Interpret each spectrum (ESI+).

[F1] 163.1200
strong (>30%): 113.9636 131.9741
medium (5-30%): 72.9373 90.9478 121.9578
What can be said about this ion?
Reads as inorganic or metal-containing ion. (p = 0.80). RT = 2.1 min

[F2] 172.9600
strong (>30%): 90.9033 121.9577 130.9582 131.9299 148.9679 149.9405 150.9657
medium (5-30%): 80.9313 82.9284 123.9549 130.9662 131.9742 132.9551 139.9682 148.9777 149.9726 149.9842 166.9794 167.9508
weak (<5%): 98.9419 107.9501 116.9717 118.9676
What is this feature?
Reads as inorganic or metal-containing ion. (p = 0.80). RT = 2.2 min

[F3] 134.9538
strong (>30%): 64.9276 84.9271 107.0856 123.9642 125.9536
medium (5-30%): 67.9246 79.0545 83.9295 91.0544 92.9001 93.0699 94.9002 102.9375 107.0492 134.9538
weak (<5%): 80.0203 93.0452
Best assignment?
Reads as inorganic or metal-containing ion. (p = 0.80). RT = 2.2 min

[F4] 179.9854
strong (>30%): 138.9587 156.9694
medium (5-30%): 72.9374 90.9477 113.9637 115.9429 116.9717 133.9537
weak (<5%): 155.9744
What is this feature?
Probably not a sample metabolite as such: iron adduct ion, FeC5H6N3O+. (p = 0.94). RT = 2.2 min

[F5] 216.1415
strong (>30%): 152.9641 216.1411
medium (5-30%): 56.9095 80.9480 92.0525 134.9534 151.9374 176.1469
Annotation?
Best ion formula, uncertain: C11H22NOS+. This scan alone may not settle the call. RT = 2.2 min

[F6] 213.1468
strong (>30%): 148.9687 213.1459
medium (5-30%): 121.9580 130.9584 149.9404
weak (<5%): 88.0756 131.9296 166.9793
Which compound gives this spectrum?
Reads as inorganic or metal-containing ion. (p = 0.80). RT = 2.2 min

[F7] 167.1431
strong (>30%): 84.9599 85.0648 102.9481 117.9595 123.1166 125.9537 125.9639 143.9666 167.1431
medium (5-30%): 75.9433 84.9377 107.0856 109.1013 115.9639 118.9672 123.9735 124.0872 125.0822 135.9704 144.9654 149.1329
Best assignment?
Ion C11H19O+, likely [M+H]+ of C11H18O; structure open. Much of the strong signal is not assigned to this ion. RT = 2.3 min

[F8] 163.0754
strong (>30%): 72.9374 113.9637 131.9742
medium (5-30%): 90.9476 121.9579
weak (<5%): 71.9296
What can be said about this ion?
Ion formula C10H11O2+; adduct and structure open. Much of the strong signal is not assigned to this ion. RT = 2.3 min

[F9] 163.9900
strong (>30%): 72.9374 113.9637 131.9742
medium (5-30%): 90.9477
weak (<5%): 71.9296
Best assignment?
Reads as inorganic or metal-containing ion. (p = 0.80). RT = 2.3 min

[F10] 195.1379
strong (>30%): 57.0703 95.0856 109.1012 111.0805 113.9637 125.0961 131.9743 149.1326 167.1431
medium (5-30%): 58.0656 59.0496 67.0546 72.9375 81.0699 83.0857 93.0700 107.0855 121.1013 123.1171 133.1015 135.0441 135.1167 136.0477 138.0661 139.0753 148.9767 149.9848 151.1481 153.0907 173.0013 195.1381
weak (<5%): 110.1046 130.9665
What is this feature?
Ion C12H19O2+, likely [M+H]+ of C12H18O2; structure open. (p = 0.72). RT = 2.3 min.
Assigned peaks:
  57.0703: C4H9+
  59.0496: C3H7O+
  67.0546: C5H7+
  81.0699: C6H9+
  83.0857: C6H11+
  93.0700: C7H9+
  95.0856: C7H11+
  107.0855: C8H11+ (loss of C4H8O2)
  109.1012: C8H13+ (loss of C4H6O2)
  111.0805: C7H11O+ (loss of C5H8O)
  121.1013: C9H13+ (loss of C3H6O2)
  123.1171: C9H15+ (loss of C3H4O2)
  125.0961: C8H13O+ (loss of C4H6O)
  133.1015: C10H13+ (loss of C2H6O2)
  135.1167: C10H15+ (loss of C2H4O2)
  139.0753: C8H11O2+ (loss of C4H8)
  149.1326: C11H17+ (loss of CH2O2)
  151.1481: C11H19+ (loss of CO2)
  153.0907: C9H13O2+ (loss of C3H6)
  167.1431: C11H19O+ (loss of CO)
  195.1381: precursor

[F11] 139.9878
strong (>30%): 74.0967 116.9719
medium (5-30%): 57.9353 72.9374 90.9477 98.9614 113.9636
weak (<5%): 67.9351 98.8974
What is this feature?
Reads as inorganic or metal-containing ion. (p = 0.80). RT = 2.3 min

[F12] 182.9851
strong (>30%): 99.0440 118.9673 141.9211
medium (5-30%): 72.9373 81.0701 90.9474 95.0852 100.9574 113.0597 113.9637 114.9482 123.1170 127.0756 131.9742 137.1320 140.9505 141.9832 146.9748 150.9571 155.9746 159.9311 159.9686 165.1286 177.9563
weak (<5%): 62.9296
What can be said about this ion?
Reads as inorganic or metal-containing ion. (p = 0.80). RT = 2.4 min

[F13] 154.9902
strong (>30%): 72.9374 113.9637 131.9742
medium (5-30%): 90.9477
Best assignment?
Reads as inorganic or metal-containing ion. (p = 0.80). RT = 2.4 min

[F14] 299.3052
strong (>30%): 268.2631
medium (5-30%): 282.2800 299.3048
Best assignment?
Tentatively N-[3-(methylamino)propyl]tetradecanamide, CCCCCCCCCCCCCC(=O)NCCCNC or a related isomer (C18H38N2O, [M+H]+). (p = 0.52). RT = 2.4 min.
Assigned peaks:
  268.2631: C17H34NO+ (loss of CH5N)
  282.2800: C18H36NO+ (loss of NH3)
  299.3048: precursor
Candidates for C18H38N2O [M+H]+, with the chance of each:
  N-[3-(methylamino)propyl]tetradecanamide, CCCCCCCCCCCCCC(=O)NCCCNC (0.38)
  other (0.62)

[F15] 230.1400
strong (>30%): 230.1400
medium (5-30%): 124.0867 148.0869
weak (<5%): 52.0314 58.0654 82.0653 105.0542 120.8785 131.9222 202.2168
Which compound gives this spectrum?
Best ion formula, uncertain: C12H16N5+. (p = 0.56). RT = 2.4 min.
Assigned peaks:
  58.0654: C3H8N+
  82.0653: C5H8N+
  124.0867: C6H10N3+
  148.0869: C8H10N3+ (loss of C4H6N2)
  230.1400: precursor

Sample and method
Mass spectrometer: Q Exactive
Study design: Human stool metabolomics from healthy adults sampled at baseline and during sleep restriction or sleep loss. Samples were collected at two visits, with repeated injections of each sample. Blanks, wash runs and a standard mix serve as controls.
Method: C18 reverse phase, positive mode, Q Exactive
Run type: blank
Study: ONR Primary - Stool
Keywords: metabolomics, GNPS, Humans, Sleep
Accession: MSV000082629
